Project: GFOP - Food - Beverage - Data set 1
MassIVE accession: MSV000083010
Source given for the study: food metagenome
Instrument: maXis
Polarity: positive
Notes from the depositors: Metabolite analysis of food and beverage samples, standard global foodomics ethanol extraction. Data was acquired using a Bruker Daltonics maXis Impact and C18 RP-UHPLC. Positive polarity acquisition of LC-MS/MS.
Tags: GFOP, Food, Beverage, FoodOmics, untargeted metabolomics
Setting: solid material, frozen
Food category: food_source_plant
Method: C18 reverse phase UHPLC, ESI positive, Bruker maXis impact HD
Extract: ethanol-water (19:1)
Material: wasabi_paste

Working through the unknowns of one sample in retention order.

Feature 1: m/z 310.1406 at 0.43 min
MID [5-25%]: m/z 83.063, 84.046, 123.046, 147.063, 148.076 [C9H10NO+ (loss of C5H10N2O4)], 165.055 [C9H9O3+ (loss of C5H11N3O2)], 182.081 [C9H12NO3+ (loss of C5H8N2O2)], 292.129 [C14H18N3O4+ (loss of H2O)]
HIGH [above 25% of base peak]: m/z 136.077 [C8H10NO+ (loss of C6H10N2O4)], 146.060 [C9H8NO+ (loss of C5H12N2O4)]
Interpretation: [M+H]+ of C14H19N3O5; a weak lead is Gln-Tyr, NC(=O)CCC(N)C(=O)NC(Cc1ccc(O)cc1)C(=O)O or something close to it. Confidence 0.53.
Chance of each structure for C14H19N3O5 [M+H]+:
53% Gln-Tyr, NC(=O)CCC(N)C(=O)NC(Cc1ccc(O)cc1)C(=O)O
4% NC(=O)CCC(N)C(=O)OC(=O)C(N)Cc1ccc(O)cc1
4% NC(=O)CCC(N)C(=O)c1cc(O)ccc1CC(N)C(=O)O
4% NC(=O)C(N)CCC(=O)NC(Cc1ccc(O)cc1)C(=O)O (in silico)
35% other

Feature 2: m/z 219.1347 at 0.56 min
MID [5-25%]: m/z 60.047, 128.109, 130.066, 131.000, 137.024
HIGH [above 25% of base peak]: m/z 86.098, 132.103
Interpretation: Tentative composition C9H19N2O4+. This spectrum alone may not be enough to confirm it. Much of the strong signal is not assigned to this ion.

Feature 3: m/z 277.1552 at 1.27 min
LOW [below 5%]: m/z 215.087
MID [5-25%]: m/z 133.048, 147.066, 191.091, 219.083, 277.156 [C15H21N2O3+ precursor]
HIGH [above 25% of base peak]: m/z 132.045 [C8H6NO+ (loss of C7H15NO2)], 146.061 [C9H8NO+ (loss of C6H13NO2)], 190.087 [C11H12NO2+ (loss of C4H9NO)], 218.082 [C12H12NO3+ (loss of C3H9N)]
Interpretation: Tentative composition C15H21N2O3+. Confidence 0.81.
Chance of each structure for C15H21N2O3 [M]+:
13% C[N+](C)(C)CCOC(=O)CC1C(=O)Nc2ccccc21 (in silico)
87% other

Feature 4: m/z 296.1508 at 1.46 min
LOW [below 5%]: m/z 120.081 [C8H10N+ (loss of C7H12O5)]
MID [5-25%]: m/z 136.077 [C8H10NO+ (loss of C7H12O4)], 165.055 [C9H9O3+ (loss of C6H13NO2)], 194.055, 222.051, 238.081
HIGH [above 25% of base peak]: m/z 133.029 [C8H5O2+ (loss of C7H17NO3)], 161.024 [C9H5O3+ (loss of C6H17NO2)], 193.050 [C10H9O4+ (loss of C5H13NO)], 237.077 [C12H13O5+ (loss of C3H9N)]
Interpretation: [M]+ of C15H22NO5; best candidate, uncertain: COc1cc(C=CC(=O)OCC[N+](C)(C)C)cc(O)c1O. Likely class: Cinnamic acids and derivatives. Confidence 0.68.
Chance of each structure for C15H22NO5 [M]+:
68% COc1cc(C=CC(=O)OCC[N+](C)(C)C)cc(O)c1O
32% other

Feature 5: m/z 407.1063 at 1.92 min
HIGH [above 25% of base peak]: m/z 116.018, 130.052, 144.013, 145.061 [C5H9N2O3+], 153.067 [C7H9N2O2+], 162.023 [C5H8NO3S+], 175.036, 179.051, 199.073 [C8H11N2O4+], 261.036 [C9H13N2O3S2+ (loss of C5H10N2O3)]
Interpretation: [M+H]+ of C14H22N4O6S2; a weak lead is C=CCNC(=S)SCC(NC(=O)CCC(N)C(=O)O)C(=O)NCC(=O)O or something close to it. Confidence 0.50.
Chance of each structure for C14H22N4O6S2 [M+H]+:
40% C=CCNC(=S)SCC(NC(=O)CCC(N)C(=O)O)C(=O)NCC(=O)O
8% CNC(=O)CC(=S)C(=O)CNC(=O)C(CS)NC(=O)CCC(N)C(=O)O
3% CNC(=O)C=CSC(=O)CNC(=O)C(CS)NC(=O)CCC(N)C(=O)O
49% other

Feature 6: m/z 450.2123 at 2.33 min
LOW [below 5%]: m/z 450.213 [C23H32NO8+ precursor]
MID [5-25%]: m/z 151.040 [C8H7O3+], 196.070, 391.139 [C20H23O8+ (loss of C3H9N)]
HIGH [above 25% of base peak]: m/z 195.066 [C10H11O4+]
Interpretation: Likely formula C23H32NO8 ([M]+, ion C23H32NO8+). Likely class: Benzene and substituted derivatives. Confidence 0.85.
Chance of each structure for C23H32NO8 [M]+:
20% COc1cc(C(O)C(CO)Oc2ccc(C(=O)OCC[N+](C)(C)C)cc2OC)ccc1O (in silico)
80% other

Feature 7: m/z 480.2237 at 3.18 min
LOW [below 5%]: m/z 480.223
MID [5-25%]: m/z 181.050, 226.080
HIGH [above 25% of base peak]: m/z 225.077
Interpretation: Ranked ion formulas (unconfirmed): C24H34NO9+ 0.56. The first would be C24H30O9 as [M+NH4]+. Under C24H34NO9+: peaks explained: 225.077 C11H13O5+, 181.050 C9H9O4+. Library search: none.

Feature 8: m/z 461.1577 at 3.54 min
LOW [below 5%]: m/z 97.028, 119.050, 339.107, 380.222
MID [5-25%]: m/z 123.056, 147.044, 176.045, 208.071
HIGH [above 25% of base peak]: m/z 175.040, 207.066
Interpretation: Ranked ion formulas (unconfirmed): C22H25N2O9+ 0.20; C23H29N2O4S2+ 0.10. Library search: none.

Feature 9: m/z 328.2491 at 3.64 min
MID [5-25%]: m/z 99.045 [C5H7O2+], 137.133 [C10H17+ (loss of C8H17NO4)]
HIGH [above 25% of base peak]: m/z 89.024 [C3H5O3+], 107.087 [C8H11+], 121.103, 135.118 [C10H15+ (loss of C8H19NO4)], 163.149 [C12H19+ (loss of C6H15NO4)], 207.138, 251.165 [C15H23O3+ (loss of C3H11NO)], 328.250 [C18H34NO4+ precursor]
Interpretation: Tentative composition C18H34NO4+. Confidence 0.87.

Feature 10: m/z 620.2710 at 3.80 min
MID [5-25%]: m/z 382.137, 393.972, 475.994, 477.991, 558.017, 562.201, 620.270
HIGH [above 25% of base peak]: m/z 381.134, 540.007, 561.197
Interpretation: Precursor loses C3H9N to 561.197. Ranked ion formulas (unconfirmed): C31H42NO12+ 0.13. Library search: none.

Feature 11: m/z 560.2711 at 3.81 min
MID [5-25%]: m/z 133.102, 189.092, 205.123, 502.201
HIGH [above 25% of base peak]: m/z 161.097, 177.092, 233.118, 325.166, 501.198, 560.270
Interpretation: Precursor loses C3H9N to 501.198. Fragments with one fitting formula: 133.102 C10H13+. Formula: undetermined. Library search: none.

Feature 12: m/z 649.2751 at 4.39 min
LOW [below 5%]: m/z 146.062, 147.045 [C9H7O2+], 207.066, 340.120, 591.208
MID [5-25%]: m/z 179.070 [C10H11O3+], 222.086, 590.203 [C32H32NO10+ (loss of C3H9N)], 649.275 [C35H41N2O10+ precursor]
HIGH [above 25% of base peak]: m/z 221.082 [C12H13O4+]
Interpretation: Tentative composition C35H41N2O10+. Confidence 0.68.

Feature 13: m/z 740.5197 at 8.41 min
MID [5-25%]: m/z 164.009, 265.254 [C18H33O+], 577.515, 599.499, 601.522 [C39H69O4+ (loss of C2H6NO4P)], 604.537, 740.521 [C41H75NO8P+ precursor]
HIGH [above 25% of base peak]: m/z 306.280 [C20H36NO+], 308.294 [C20H38NO+], 603.533 [C39H71O4+ (loss of C2H4NO4P)]
Interpretation: Tentative composition C41H75NO8P+. This scan alone may not settle the call. Confidence 0.81.

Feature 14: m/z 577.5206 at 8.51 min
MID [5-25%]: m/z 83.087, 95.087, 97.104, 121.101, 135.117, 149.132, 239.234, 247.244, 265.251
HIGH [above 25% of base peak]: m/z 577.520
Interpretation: Ion formula C37H69O4+; adduct and structure open.

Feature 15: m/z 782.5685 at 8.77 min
LOW [below 5%]: m/z 86.098, 185.076, 722.477
MID [5-25%]: m/z 146.982, 597.485 [C32H70O7P+ (loss of C12H11NO)], 598.488 [C38H64NO4+ (loss of C6H17O4P)], 721.477, 780.550, 782.565 [C44H81NO8P+ precursor]
HIGH [above 25% of base peak]: m/z 184.074 [C5H15NO4P+]
Interpretation: Tentative composition C44H81NO8P+. Likely class: Glycerophospholipids. Confidence 0.70.

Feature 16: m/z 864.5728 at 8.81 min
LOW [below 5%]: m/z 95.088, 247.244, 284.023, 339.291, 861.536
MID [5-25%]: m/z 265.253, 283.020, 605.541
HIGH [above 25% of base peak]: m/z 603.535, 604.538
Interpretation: Likely the lipid PI 36:2 (C45H83O13P, [M+H]+). The selected precursor is its M+1 isotope peak. Confidence 0.73.

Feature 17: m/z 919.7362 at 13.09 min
LOW [below 5%]: m/z 320.232, 601.520, 602.523, 623.507, 638.466, 639.505, 917.723
MID [5-25%]: m/z 319.224 [C18H32NaO3+], 637.477
HIGH [above 25% of base peak]: m/z 919.735 [C57H100NaO7+ precursor]
Interpretation: Tentative composition C57H100NaO7+.
